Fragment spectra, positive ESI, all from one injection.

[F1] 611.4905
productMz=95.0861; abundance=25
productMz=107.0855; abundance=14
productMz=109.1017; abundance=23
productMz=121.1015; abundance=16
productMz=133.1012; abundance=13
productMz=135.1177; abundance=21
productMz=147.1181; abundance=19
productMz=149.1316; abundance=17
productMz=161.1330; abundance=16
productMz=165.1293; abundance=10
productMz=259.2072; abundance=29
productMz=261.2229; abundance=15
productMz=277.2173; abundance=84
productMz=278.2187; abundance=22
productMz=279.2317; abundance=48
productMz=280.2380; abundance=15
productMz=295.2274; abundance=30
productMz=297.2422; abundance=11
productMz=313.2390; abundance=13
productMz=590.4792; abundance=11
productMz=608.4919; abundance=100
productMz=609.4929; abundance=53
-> By mass alone: 161.1330 C12H17+, 135.1177 C10H15+, 133.1012 C10H13+, 121.1015 C9H13+, 109.1017 C8H13+, 107.0855 C8H11+, 95.0861 C7H11+. Retention 8.1 min.

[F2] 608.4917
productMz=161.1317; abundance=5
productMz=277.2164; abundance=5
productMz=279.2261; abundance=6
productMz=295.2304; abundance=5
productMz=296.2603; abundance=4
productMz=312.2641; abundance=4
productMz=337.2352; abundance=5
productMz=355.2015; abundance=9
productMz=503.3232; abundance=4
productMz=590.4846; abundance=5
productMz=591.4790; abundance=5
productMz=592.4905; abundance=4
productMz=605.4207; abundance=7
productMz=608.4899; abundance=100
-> Ion formula probably C36H66NO6+. A better scan would help confirm this. Retention 8.1 min.

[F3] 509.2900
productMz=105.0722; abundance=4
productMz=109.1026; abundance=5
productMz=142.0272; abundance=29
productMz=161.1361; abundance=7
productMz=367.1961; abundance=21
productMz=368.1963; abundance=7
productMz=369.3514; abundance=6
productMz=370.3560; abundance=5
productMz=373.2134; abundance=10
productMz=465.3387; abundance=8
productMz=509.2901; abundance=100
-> Ion formula probably C29H42NaO6+. Another ion of the same compound would help confirm this. Retention 8.2 min.

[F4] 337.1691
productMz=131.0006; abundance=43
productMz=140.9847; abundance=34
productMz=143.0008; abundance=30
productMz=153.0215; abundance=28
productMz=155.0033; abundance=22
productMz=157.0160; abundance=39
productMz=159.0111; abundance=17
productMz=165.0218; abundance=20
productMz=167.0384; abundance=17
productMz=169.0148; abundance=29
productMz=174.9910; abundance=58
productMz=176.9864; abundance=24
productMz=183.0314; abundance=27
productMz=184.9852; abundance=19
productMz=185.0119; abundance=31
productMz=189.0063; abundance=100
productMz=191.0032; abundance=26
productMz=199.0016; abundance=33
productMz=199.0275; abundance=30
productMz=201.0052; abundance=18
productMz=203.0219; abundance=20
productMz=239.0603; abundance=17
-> Likely metal adduct ion. Retention 8.3 min.

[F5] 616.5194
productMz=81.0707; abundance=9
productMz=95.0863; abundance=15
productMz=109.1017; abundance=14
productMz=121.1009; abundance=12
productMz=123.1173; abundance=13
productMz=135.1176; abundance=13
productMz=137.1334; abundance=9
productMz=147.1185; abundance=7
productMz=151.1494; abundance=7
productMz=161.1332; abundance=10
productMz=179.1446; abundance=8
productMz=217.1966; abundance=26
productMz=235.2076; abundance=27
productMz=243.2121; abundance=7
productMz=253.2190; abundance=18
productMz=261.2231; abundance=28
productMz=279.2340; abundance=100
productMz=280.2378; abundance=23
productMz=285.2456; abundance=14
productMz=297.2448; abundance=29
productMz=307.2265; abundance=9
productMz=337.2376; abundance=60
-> Ion formula probably C35H70NO7+. Retention 8.4 min.

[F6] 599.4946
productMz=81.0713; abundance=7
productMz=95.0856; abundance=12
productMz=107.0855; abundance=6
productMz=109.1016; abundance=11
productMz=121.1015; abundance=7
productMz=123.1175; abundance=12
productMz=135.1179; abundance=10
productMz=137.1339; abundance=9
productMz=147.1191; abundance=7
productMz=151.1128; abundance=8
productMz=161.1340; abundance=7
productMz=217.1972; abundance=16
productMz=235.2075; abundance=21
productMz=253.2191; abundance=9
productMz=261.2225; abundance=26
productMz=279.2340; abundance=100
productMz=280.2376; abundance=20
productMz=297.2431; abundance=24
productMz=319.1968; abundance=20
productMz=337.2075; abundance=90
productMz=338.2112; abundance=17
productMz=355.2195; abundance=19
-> By mass alone: 123.1175 C9H15+, 121.1015 C9H13+, 109.1016 C8H13+, 107.0855 C8H11+, 95.0856 C7H11+. Retention 8.4 min.

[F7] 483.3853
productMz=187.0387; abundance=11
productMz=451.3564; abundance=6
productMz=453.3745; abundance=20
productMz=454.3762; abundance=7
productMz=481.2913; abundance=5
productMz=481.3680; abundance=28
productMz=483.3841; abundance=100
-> Precursor loses CH2O to 453.3745, CH4O to 451.3564. Tentative formulas, best first: C29H55O3S+ 0.57; C32H51O3+ 0.31. The first would be C29H54O3S as [M+H]+. Assuming C29H55O3S+: fragments: 453.3745 C28H53O2S+, 451.3564 C28H51O2S+. Retention 8.4 min.

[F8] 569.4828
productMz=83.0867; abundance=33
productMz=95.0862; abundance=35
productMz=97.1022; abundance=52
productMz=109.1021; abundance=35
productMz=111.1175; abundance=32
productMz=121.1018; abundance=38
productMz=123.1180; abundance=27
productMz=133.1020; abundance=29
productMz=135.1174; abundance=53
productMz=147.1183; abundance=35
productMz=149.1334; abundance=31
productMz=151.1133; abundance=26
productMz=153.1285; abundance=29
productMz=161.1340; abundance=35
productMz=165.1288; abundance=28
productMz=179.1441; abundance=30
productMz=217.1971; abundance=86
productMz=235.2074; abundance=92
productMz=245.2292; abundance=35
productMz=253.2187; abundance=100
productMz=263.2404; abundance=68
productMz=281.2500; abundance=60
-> By mass alone: 149.1334 C11H17+, 135.1174 C10H15+, 133.1020 C10H13+, 121.1018 C9H13+, 111.1175 C8H15+, 109.1021 C8H13+, 97.1022 C7H13+, 95.0862 C7H11+. Retention 8.5 min.

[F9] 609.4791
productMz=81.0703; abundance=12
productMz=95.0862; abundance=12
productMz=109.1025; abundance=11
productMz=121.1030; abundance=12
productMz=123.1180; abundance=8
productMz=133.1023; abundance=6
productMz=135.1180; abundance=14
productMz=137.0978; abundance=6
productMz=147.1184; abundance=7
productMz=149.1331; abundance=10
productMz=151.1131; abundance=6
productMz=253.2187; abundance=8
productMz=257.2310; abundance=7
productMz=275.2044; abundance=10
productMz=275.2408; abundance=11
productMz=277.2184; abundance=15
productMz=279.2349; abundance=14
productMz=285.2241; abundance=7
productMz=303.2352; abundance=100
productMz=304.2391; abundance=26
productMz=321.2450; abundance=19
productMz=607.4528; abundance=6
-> By mass alone: 149.1331 C11H17+, 95.0862 C7H11+, 81.0703 C6H9+. Retention 8.6 min.

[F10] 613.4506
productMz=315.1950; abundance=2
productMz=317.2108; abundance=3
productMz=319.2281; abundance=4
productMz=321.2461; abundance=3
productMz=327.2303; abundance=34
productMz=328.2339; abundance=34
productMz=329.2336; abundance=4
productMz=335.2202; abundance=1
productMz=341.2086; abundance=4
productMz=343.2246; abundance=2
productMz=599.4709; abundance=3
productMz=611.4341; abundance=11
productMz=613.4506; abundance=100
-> Tentative formulas, best first: C32H61N4O7+ 0.09. Retention 8.8 min.

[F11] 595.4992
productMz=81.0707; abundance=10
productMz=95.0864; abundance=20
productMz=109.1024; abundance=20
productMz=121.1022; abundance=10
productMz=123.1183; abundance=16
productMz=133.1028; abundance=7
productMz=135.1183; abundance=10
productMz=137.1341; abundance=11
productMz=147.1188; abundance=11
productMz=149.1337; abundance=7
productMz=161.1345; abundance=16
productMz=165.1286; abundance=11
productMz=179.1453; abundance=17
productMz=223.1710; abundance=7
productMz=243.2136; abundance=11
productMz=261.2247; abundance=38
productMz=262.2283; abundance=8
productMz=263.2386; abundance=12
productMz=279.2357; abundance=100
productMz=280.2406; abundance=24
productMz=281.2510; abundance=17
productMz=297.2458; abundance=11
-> By mass alone: 95.0864 C7H11+, 81.0707 C6H9+. Retention 8.8 min.

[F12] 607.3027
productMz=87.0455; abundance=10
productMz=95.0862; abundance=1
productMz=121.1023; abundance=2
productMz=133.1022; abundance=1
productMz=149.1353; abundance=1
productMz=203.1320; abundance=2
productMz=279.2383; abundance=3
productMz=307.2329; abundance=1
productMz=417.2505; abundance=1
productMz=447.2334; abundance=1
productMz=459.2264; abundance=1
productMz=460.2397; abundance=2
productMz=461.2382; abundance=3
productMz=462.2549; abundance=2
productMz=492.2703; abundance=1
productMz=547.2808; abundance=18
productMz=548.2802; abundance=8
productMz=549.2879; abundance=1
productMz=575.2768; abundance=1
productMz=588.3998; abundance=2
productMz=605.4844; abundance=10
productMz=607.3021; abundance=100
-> Precursor loses C2H4O2 to 547.2808. By mass alone: 95.0862 C7H11+. Retention 9.2 min.

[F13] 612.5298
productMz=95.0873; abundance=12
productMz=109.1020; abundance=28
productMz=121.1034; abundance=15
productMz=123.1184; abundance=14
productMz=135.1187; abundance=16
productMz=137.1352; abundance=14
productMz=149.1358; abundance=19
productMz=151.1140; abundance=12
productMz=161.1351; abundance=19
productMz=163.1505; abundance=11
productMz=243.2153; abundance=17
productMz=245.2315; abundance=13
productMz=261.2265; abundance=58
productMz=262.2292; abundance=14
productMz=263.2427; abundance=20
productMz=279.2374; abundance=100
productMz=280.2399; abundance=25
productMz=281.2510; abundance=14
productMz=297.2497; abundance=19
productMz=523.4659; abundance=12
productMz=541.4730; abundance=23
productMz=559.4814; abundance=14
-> By mass alone: 109.1020 C8H13+. Retention 9.2 min.

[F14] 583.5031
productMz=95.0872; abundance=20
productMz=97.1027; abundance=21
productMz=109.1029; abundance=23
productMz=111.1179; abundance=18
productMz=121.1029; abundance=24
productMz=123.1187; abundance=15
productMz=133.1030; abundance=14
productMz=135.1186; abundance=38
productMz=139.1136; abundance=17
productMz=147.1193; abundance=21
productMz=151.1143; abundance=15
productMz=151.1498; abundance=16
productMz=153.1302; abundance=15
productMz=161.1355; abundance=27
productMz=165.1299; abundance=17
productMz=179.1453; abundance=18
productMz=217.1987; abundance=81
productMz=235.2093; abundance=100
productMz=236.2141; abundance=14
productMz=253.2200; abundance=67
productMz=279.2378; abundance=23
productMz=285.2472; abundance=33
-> Unassigned. Retention 9.2 min.

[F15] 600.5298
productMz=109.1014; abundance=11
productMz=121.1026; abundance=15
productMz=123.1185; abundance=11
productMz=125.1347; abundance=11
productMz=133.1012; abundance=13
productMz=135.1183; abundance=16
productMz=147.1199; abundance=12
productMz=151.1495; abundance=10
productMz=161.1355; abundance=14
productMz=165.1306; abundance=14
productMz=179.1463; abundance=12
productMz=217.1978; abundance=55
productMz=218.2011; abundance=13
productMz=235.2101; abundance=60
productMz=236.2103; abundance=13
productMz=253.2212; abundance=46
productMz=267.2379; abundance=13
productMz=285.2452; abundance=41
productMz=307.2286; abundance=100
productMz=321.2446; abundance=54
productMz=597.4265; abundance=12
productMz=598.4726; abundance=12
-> By mass alone: 133.1012 C10H13+, 109.1014 C8H13+. Retention 9.3 min.

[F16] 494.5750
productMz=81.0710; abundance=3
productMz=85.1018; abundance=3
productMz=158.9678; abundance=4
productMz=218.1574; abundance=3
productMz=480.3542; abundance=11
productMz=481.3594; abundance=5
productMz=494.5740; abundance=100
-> By mass alone: 85.1018 C6H13+, 81.0710 C6H9+. Retention 9.3 min.

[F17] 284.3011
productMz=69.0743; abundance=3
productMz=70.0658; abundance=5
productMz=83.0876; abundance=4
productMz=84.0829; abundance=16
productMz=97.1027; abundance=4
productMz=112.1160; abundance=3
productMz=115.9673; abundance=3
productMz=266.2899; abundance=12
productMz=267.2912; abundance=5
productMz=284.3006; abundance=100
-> Precursor loses H2O to 266.2899. By mass alone: 70.0658 C4H8N+. Commonly read as 70.0658 (proline immonium), though other structures fit. Retention 9.6 min.

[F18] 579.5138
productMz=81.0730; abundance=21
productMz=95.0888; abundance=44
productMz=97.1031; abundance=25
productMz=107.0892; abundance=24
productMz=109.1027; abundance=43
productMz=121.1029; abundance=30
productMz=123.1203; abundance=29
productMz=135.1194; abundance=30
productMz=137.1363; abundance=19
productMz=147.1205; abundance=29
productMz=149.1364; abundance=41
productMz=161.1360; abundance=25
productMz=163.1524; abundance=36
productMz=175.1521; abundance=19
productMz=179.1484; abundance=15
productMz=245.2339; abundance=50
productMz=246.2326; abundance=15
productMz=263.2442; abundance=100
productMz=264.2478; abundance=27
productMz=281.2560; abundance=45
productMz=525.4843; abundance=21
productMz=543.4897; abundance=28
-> Precursor loses 2 H2O to 543.4897, 3 H2O to 525.4843. Retention 10.0 min.

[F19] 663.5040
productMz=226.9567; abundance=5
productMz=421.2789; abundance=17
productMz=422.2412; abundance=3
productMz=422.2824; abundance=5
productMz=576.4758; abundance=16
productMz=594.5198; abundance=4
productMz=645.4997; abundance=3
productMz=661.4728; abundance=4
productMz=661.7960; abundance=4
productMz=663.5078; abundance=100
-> Likely inorganic or metal-containing ion. A better scan would help confirm this. Retention 10.4 min.

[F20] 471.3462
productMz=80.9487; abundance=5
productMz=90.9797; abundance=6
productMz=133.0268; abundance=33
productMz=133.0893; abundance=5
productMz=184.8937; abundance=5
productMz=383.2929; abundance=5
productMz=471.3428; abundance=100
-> Ion formula probably C30H47O4+. Retention 10.5 min.
Peak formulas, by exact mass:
  133.0268 C8H5O2+
  383.2929 C26H39O2+ (loss of C4H8O2)
  471.3428 precursor

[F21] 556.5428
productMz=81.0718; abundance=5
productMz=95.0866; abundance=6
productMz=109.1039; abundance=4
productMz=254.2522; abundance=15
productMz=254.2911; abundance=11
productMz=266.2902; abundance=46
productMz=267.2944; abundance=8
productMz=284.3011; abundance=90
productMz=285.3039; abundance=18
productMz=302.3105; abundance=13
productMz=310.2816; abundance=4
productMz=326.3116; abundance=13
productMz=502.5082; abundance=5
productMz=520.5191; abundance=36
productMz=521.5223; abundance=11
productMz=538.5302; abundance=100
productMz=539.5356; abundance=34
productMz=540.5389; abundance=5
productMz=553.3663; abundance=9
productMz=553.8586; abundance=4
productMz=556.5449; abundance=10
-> Precursor loses H2O to 538.5302, 2 H2O to 520.5191. By mass alone: 95.0866 C7H11+. Retention 10.6 min.

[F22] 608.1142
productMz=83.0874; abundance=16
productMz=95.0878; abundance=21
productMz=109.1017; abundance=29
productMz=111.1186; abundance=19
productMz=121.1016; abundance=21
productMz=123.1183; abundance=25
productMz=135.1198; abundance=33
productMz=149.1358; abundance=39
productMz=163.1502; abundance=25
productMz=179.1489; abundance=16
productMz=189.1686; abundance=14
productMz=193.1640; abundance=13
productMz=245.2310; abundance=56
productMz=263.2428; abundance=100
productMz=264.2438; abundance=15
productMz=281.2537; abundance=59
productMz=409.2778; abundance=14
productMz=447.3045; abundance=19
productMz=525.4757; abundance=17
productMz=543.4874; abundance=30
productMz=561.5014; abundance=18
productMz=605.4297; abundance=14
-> By mass alone: 121.1016 C9H13+, 109.1017 C8H13+. Retention 10.7 min.

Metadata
Organism or sample type: Mus musculus
Acquired on: maXis
Study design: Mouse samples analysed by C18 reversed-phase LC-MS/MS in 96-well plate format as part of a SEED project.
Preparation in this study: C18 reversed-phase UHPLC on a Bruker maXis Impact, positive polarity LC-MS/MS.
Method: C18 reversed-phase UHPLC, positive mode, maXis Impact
Dataset: SEED - select analysis files
